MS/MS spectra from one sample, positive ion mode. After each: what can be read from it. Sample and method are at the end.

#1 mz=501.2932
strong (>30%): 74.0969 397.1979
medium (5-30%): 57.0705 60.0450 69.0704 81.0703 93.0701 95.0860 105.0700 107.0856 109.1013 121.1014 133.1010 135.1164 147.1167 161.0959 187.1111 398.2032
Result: By mass alone: 161.0959 C11H13O+, 109.1013 C8H13+, 107.0856 C8H11+, 105.0700 C8H9+, 95.0860 C7H11+, 93.0701 C7H9+, 81.0703 C6H9+. Elutes at 8.6 min.

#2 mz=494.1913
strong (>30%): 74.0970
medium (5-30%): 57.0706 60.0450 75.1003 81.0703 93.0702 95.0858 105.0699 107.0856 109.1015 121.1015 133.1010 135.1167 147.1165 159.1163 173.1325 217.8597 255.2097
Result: By mass alone: 109.1015 C8H13+, 107.0856 C8H11+, 105.0699 C8H9+, 95.0858 C7H11+, 93.0702 C7H9+, 81.0703 C6H9+. Elutes at 8.6 min.

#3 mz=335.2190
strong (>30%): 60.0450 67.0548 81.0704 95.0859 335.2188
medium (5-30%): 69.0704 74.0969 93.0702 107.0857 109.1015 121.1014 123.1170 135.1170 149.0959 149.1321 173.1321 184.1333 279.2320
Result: Likely formula C18H32O4 ([M+Na]+, ion C18H32NaO4+). Elutes at 8.7 min.
Peak assignments: 67.0548 = C5H7+; 69.0704 = C5H9+; 81.0704 = C6H9+; 93.0702 = C7H9+; 95.0859 = C7H11+; 107.0857 = C8H11+; 109.1015 = C8H13+; 149.0959 = C10H13O+; 149.1321 = C11H17+; 335.2188 = C18H32NaO4+ precursor

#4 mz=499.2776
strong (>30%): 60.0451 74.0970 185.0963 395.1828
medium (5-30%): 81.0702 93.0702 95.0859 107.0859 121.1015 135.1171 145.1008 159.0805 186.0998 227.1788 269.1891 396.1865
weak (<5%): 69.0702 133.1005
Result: By mass alone: 107.0859 C8H11+, 95.0859 C7H11+, 93.0702 C7H9+, 81.0702 C6H9+. Elutes at 8.7 min.

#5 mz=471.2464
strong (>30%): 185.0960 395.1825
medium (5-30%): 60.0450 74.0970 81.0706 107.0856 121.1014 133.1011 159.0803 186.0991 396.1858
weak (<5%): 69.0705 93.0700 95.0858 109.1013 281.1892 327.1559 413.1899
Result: By mass alone: 107.0856 C8H11+. Elutes at 8.7 min.

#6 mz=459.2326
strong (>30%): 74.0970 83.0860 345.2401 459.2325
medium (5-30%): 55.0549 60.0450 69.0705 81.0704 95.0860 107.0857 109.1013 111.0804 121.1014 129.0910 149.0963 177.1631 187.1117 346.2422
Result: By mass alone: 149.0963 C10H13O+, 129.0910 C7H13O2+, 111.0804 C7H11O+, 109.1013 C8H13+, 107.0857 C8H11+, 95.0860 C7H11+, 83.0860 C6H11+. Elutes at 8.8 min.

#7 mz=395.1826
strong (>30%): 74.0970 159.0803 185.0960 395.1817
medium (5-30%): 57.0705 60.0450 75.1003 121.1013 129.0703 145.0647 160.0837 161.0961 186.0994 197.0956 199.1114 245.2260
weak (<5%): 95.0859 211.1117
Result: Likely formula C22H28O5 ([M+Na]+, ion C22H28NaO5+). Elutes at 8.8 min.
Peak assignments: 57.0705 = C4H9+; 95.0859 = C7H11+; 129.0703 = C10H9+; 145.0647 = C10H9O+; 159.0803 = C11H11O+; 161.0961 = C11H13O+; 185.0960 = C13H13O+; 197.0956 = C14H13O+; 199.1114 = C14H15O+; 395.1817 = C22H28NaO5+ precursor

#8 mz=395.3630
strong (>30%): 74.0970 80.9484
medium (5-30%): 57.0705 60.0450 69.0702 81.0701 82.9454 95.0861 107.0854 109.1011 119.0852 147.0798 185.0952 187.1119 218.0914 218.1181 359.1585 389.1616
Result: Tentative composition C24H47N2O2+. This ion alone may not settle the call. Elutes at 8.8 min.
Peak assignments: 57.0705 = C4H9+; 60.0450 = C2H6NO+; 69.0702 = C5H9+; 74.0970 = C4H12N+; 81.0701 = C6H9+; 95.0861 = C7H11+; 107.0854 = C8H11+; 109.1011 = C8H13+; 119.0852 = C9H11+; 147.0798 = C10H11O+; 187.1119 = C13H15O+

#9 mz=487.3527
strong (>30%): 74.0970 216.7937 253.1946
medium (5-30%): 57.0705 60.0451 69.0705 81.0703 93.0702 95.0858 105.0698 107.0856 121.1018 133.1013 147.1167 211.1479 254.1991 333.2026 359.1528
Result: By mass alone: 107.0856 C8H11+, 105.0698 C8H9+, 95.0858 C7H11+, 93.0702 C7H9+, 81.0703 C6H9+. Elutes at 8.8 min.

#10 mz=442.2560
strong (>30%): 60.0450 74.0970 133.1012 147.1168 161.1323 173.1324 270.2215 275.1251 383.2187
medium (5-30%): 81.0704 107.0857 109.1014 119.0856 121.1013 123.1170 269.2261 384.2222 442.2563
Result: Tentative composition C24H37NNaO5+. This ion alone may not settle the call. Elutes at 8.8 min.
Peak assignments: 60.0450 = C2H6NO+; 74.0970 = C4H12N+; 81.0704 = C6H9+; 107.0857 = C8H11+; 109.1014 = C8H13+; 119.0856 = C9H11+; 161.1323 = C12H17+; 269.2261 = C20H29+; 270.2215 = C19H28N+; 275.1251 = C14H20NaO4+; 383.2187 = C22H32NaO4+; 442.2563 = C24H37NNaO5+ precursor

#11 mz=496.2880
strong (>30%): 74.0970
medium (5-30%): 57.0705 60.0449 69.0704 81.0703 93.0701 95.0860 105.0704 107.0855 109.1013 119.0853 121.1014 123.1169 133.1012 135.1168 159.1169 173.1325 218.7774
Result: By mass alone: 119.0853 C9H11+, 109.1013 C8H13+, 107.0855 C8H11+, 95.0860 C7H11+, 93.0701 C7H9+, 81.0703 C6H9+. Elutes at 8.9 min.

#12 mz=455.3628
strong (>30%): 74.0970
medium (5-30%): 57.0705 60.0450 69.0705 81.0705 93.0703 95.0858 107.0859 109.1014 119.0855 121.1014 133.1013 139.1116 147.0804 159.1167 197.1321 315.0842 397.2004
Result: By mass alone: 139.1116 C9H15O+, 119.0855 C9H11+, 109.1014 C8H13+, 107.0859 C8H11+, 95.0858 C7H11+, 93.0703 C7H9+. Elutes at 9.0 min.

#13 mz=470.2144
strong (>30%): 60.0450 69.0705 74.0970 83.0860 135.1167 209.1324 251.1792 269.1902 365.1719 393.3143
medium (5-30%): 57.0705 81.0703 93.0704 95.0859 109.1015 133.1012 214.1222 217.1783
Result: By mass alone: 109.1015 C8H13+, 95.0859 C7H11+, 81.0703 C6H9+. Elutes at 9.0 min.

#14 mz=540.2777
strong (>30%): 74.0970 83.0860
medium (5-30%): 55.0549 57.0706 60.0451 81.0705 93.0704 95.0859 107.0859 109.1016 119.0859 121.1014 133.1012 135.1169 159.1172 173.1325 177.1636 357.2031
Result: By mass alone: 119.0859 C9H11+, 109.1016 C8H13+, 107.0859 C8H11+, 95.0859 C7H11+, 93.0704 C7H9+, 83.0860 C6H11+. Elutes at 9.0 min.

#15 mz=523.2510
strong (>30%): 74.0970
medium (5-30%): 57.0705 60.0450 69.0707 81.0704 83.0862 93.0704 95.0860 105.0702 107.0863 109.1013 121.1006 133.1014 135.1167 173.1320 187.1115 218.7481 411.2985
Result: By mass alone: 109.1013 C8H13+, 105.0702 C8H9+, 95.0860 C7H11+, 81.0704 C6H9+. Elutes at 9.0 min.

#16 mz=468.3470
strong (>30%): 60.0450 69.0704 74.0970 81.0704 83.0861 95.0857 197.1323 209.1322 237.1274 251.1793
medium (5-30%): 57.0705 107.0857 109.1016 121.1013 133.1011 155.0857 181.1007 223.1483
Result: Tentative composition C30H46NO3+. This ion alone may not settle the call. Elutes at 9.0 min.
Peak assignments: 57.0705 = C4H9+; 60.0450 = C2H6NO+; 69.0704 = C5H9+; 74.0970 = C4H12N+; 81.0704 = C6H9+; 83.0861 = C6H11+; 95.0857 = C7H11+; 107.0857 = C8H11+; 109.1016 = C8H13+; 155.0857 = C12H11+; 181.1007 = C14H13+; 197.1323 = C15H17+; 209.1322 = C16H17+; 223.1483 = C17H19+; 237.1274 = C17H17O+; 251.1793 = C19H23+

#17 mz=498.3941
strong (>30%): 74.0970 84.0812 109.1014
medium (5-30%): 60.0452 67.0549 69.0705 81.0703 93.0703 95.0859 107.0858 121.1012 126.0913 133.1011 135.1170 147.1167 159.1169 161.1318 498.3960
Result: Tentative composition C32H52NO3+. Likely class: Prenol lipids. Elutes at 9.0 min.
Peak assignments: 60.0452 = C2H6NO+; 67.0549 = C5H7+; 69.0705 = C5H9+; 74.0970 = C4H12N+; 81.0703 = C6H9+; 84.0812 = C5H10N+; 93.0703 = C7H9+; 95.0859 = C7H11+; 107.0858 = C8H11+; 109.1014 = C8H13+; 126.0913 = C7H12NO+; 161.1318 = C12H17+; 498.3960 = C32H52NO3+ precursor

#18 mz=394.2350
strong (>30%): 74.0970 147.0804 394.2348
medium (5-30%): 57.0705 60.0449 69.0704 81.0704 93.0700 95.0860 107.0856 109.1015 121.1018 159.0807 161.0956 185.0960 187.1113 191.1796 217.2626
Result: Tentative composition C23H33NNaO3+. This ion alone may not settle the call. Elutes at 9.0 min.
Peak assignments: 57.0705 = C4H9+; 60.0449 = C2H6NO+; 69.0704 = C5H9+; 74.0970 = C4H12N+; 81.0704 = C6H9+; 93.0700 = C7H9+; 95.0860 = C7H11+; 107.0856 = C8H11+; 109.1015 = C8H13+; 147.0804 = C10H11O+; 159.0807 = C11H11O+; 161.0956 = C11H13O+; 185.0960 = C13H13O+; 187.1113 = C13H15O+; 191.1796 = C14H23+; 394.2348 = C23H33NNaO3+ precursor

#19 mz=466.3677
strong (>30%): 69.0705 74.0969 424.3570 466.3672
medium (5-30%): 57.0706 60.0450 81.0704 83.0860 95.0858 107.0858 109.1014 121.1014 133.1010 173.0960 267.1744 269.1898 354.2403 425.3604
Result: Precursor loses C2H2O to 424.3570. By mass alone: 109.1014 C8H13+, 107.0858 C8H11+, 95.0858 C7H11+, 83.0860 C6H11+, 81.0704 C6H9+. Elutes at 9.1 min.

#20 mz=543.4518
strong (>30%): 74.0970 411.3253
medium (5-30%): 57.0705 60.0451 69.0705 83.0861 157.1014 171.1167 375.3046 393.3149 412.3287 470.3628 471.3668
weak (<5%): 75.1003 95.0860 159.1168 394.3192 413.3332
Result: Tentative composition C34H59N2O3+. This ion alone may not settle the call. Elutes at 9.1 min.
Peak assignments: 57.0705 = C4H9+; 60.0451 = C2H6NO+; 69.0705 = C5H9+; 74.0970 = C4H12N+; 83.0861 = C6H11+; 157.1014 = C12H13+; 171.1167 = C13H15+; 411.3253 = C28H43O2+; 470.3628 = C30H48NO3+

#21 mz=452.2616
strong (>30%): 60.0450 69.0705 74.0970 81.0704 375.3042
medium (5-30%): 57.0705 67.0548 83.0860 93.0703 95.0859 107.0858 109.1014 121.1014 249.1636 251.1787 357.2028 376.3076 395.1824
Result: Tentative composition C22H39NNaO7+. This ion alone may not settle the call. Elutes at 9.1 min.
Peak assignments: 57.0705 = C4H9+; 60.0450 = C2H6NO+; 67.0548 = C5H7+; 69.0705 = C5H9+; 74.0970 = C4H12N+; 81.0704 = C6H9+; 83.0860 = C6H11+; 93.0703 = C7H9+; 95.0859 = C7H11+; 107.0858 = C8H11+; 109.1014 = C8H13+; 249.1636 = C19H21+; 251.1787 = C19H23+

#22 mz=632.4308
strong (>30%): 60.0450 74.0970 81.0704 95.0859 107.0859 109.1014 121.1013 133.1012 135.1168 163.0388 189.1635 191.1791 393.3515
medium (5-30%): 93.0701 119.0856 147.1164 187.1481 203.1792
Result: By mass alone: 119.0856 C9H11+, 109.1014 C8H13+, 107.0859 C8H11+, 95.0859 C7H11+, 93.0701 C7H9+. Elutes at 9.1 min.

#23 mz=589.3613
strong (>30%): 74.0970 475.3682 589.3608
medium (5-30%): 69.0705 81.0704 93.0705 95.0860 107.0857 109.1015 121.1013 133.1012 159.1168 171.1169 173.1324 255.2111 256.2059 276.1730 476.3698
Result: By mass alone: 171.1169 C13H15+, 109.1015 C8H13+, 107.0857 C8H11+, 95.0860 C7H11+. Elutes at 9.1 min.

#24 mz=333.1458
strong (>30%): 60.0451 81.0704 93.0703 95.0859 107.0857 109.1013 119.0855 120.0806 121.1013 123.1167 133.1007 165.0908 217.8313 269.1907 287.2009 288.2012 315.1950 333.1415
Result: By mass alone: 120.0806 C8H10N+, 119.0855 C9H11+, 109.1013 C8H13+, 107.0857 C8H11+, 95.0859 C7H11+, 93.0703 C7H9+. Elutes at 9.2 min.

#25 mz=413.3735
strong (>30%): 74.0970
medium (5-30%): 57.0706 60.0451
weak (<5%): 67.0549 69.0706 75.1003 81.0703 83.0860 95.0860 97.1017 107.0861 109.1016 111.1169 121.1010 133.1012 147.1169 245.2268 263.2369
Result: Tentative composition C24H49N2O3+. This ion alone may not settle the call. Elutes at 9.2 min.
Peak assignments: 57.0706 = C4H9+; 60.0451 = C2H6NO+; 69.0706 = C5H9+; 74.0970 = C4H12N+; 81.0703 = C6H9+; 83.0860 = C6H11+; 95.0860 = C7H11+

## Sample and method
Source given for the study: environmental samples
MS platform: Q Exactive HF
Preparation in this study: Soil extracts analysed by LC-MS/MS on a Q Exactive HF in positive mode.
Method: positive mode LC-MS/MS, Q Exactive HF
Setting: forest
Material: forest soil
Dataset: Tuebingen Forest Soil Meta-Metabolome
